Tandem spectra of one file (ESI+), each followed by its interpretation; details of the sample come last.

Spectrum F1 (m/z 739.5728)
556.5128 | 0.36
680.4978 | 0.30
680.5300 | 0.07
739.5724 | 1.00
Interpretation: Likely formula C40H81N2O6P ([M+Na]+, ion C40H81N2NaO6P+). A better scan would help confirm this. Confidence 0.82. RT = 6.2 min.
Peaks:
680.4978 C37H72NNaO6P+ loss of C3H9N
739.5724 C40H81N2NaO6P+ precursor

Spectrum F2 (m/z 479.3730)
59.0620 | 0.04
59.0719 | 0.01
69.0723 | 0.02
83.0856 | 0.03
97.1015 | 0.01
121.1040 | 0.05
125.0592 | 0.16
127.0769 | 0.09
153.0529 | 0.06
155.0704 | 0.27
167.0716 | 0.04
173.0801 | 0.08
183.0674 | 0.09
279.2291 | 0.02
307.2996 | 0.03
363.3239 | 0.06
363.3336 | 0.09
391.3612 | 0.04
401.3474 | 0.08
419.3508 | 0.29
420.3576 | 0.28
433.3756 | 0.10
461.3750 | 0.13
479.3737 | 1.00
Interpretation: Losses from the precursor: C2H4O2 to 419.3508. Small ions: 83.0856 C6H11+. RT = 5.7 min

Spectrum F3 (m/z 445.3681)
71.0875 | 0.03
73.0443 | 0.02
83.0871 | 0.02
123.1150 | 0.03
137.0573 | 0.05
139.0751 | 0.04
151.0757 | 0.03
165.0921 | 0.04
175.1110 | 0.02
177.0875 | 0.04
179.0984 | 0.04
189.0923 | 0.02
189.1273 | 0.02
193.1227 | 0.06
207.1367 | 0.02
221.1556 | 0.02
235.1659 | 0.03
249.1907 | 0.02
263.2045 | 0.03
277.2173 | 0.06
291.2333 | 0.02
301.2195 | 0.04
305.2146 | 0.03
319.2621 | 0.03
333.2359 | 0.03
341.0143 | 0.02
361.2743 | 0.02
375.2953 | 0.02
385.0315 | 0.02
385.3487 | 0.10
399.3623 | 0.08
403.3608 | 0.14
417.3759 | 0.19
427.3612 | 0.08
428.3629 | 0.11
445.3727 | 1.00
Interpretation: Losses from the precursor: CH2O2 to 399.3623. Small ions: 165.0921 C10H13O2+. RT = 6.0 min

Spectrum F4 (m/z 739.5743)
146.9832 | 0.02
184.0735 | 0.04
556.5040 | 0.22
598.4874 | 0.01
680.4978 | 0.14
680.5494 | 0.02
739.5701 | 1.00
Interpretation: Probably SM 35:1;O2, C40H81N2O6P, as [M+Na]+. Confidence 0.73. RT = 5.7 min.
Peaks:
680.4978 C37H72NNaO6P+ loss of C3H9N
739.5701 C40H81N2NaO6P+ precursor

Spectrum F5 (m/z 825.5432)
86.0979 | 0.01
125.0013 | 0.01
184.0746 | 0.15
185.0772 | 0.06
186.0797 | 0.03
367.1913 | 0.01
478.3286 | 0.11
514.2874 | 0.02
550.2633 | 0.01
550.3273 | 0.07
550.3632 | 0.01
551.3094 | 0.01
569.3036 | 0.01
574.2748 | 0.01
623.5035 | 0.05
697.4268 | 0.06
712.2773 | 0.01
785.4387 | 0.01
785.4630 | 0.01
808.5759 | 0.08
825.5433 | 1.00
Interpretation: Best ion formula, uncertain: C44H78N2O10P+. A better scan would help confirm this. Confidence 0.70. RT = 6.1 min.
Peaks:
184.0746 C5H15NO4P+
367.1913 C23H27O4+
478.3286 C24H49NO6P+
574.2748 C27H45NO10P+
697.4268 C41H62O7P+
825.5433 C44H78N2O10P+ precursor

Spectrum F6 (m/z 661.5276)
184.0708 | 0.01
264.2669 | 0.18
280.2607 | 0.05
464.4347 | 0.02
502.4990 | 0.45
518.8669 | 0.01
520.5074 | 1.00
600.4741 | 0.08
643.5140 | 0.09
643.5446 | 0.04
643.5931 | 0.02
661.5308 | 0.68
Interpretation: Probably PE-Cer 34:1;O2, C36H73N2O6P, as [M+H]+. Confidence 0.73. RT = 5.9 min.
Peaks:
502.4990 C34H64NO+
520.5074 C34H66NO2+
600.4741 C34H67NO5P+ loss of C2H7NO
643.5140 C36H72N2O5P+ loss of H2O
661.5308 C36H74N2O6P+ precursor

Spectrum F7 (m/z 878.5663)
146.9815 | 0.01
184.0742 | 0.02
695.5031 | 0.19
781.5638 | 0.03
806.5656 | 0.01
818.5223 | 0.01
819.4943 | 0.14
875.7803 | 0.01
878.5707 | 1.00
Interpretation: Best ion formula, uncertain: C50H82NNaO8P+. Confidence 0.65. RT = 6.1 min.
Peaks:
819.4943 C47H73NaO8P+ loss of C3H9N
878.5707 C50H82NNaO8P+ precursor

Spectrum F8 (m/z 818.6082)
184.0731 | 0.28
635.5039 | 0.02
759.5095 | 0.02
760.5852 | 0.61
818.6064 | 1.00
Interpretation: Best ion formula, uncertain: C48H85NO7P+. A better scan would help confirm this. RT = 6.6 min

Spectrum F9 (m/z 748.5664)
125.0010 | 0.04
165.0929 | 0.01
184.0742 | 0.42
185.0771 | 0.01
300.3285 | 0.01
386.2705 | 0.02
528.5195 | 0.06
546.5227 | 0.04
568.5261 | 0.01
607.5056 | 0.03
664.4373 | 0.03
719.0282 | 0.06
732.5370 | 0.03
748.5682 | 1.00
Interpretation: Probably LPC 36:5, C44H80NO7P, as [M+H-H2O]+. A better scan would help confirm this. Confidence 0.73. RT = 6.0 min.
Peaks:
184.0742 C5H15NO4P+
386.2705 C24H36NO3+
546.5227 C36H68NO2+
732.5370 C43H75NO6P+ loss of CH4
748.5682 C44H79NO6P+ precursor

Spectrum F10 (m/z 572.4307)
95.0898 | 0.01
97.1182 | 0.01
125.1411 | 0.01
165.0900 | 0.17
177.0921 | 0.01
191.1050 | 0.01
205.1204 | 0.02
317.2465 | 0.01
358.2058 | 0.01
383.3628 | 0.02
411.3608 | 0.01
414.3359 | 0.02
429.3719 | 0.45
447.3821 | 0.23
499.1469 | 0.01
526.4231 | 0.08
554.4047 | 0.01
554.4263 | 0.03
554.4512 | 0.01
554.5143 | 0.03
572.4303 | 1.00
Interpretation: Best ion formula, uncertain: C33H59NNaO5+. This ion alone may not settle the call. Confidence 0.61. RT = 5.7 min.
Peaks:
205.1204 C11H18NaO2+
526.4231 C32H57NNaO3+ loss of CH2O2
572.4303 C33H59NNaO5+ precursor

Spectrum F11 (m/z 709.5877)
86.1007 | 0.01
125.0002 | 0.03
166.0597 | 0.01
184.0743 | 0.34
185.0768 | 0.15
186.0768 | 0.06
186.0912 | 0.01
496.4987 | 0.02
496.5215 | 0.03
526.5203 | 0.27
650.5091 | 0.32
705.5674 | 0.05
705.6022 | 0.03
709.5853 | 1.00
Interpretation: Formula candidates: C38H82N2O7P+ (82% of fragment height). RT = 5.8 min

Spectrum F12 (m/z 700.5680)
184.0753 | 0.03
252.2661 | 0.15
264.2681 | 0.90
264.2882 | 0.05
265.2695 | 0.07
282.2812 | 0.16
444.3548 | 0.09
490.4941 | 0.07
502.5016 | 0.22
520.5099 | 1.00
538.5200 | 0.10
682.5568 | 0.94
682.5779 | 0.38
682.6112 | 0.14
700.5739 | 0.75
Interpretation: Formula candidates: C47H74NO3+ (58% of fragment height). Top candidate: [M+H]+ of C47H73NO3. If C47H74NO3+: peaks explained: 682.5568 C47H72NO2+, 520.5099 C34H66NO2+, 502.5016 C34H64NO+, 264.2681 C18H34N+. Losses from the precursor: H2O to 682.5568. RT = 6.2 min

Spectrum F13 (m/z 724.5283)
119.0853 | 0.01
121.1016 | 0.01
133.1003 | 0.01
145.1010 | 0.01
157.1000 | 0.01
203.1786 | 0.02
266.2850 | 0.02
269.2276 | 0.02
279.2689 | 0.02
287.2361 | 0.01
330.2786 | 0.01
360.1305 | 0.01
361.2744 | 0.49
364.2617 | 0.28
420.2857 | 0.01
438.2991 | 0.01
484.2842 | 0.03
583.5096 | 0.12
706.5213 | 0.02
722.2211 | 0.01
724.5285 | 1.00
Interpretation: A weak lead: PE O-36:5, C41H74NO7P, [M+H]+. Confidence 0.59. RT = 6.6 min.
Peaks:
266.2850 C18H36N+
279.2689 C19H35O+
361.2744 C23H37O3+
484.2842 C25H43NO6P+
583.5096 C39H67O3+
724.5285 C41H75NO7P+ precursor

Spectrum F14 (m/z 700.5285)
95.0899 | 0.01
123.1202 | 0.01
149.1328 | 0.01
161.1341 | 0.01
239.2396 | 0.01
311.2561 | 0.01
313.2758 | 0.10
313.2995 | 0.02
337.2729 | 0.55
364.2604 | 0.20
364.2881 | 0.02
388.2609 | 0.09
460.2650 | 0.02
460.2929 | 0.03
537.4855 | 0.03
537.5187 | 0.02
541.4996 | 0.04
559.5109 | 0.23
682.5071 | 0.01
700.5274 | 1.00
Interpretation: A weak lead: PE O-34:3, C39H74NO7P, [M+H]+. Confidence 0.55. RT = 6.7 min.
Peaks:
313.2758 C19H37O3+
337.2729 C21H37O3+
364.2604 C18H39NO4P+
388.2609 C20H39NO4P+
537.4855 C34H65O4+
541.4996 C37H65O2+
559.5109 C37H67O3+
700.5274 C39H75NO7P+ precursor

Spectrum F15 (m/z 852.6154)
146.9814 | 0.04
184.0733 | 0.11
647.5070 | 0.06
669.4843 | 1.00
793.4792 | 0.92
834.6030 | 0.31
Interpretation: A weak lead: PC 40:5;O, C48H86NO9P, [M+H]+. A better scan would help confirm this. Confidence 0.66. RT = 5.7 min.
Peaks:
184.0733 C5H15NO4P+
669.4843 C38H70O7P+
834.6030 C48H85NO8P+ loss of H2O

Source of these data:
Study organism: Homo sapiens/Rattus norvegicus
Method: QTOF positive mode
Dataset: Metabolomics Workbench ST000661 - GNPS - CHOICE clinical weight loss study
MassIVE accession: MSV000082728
